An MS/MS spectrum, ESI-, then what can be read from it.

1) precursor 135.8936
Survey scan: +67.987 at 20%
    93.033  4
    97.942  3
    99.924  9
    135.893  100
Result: Likely inorganic or metal-containing ion. (p = 0.80). Elutes at 161 s. Collision energy 21.5.

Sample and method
Sample origin: Solanum lycopersicum
Instrument: Thermo Q Exactive Plus Orbitrap
Strain: Moneymaker
Treatment: hypoxia (48 h waterlogging)
Material: roots
Method: C30 reversed phase, negative mode
Extract: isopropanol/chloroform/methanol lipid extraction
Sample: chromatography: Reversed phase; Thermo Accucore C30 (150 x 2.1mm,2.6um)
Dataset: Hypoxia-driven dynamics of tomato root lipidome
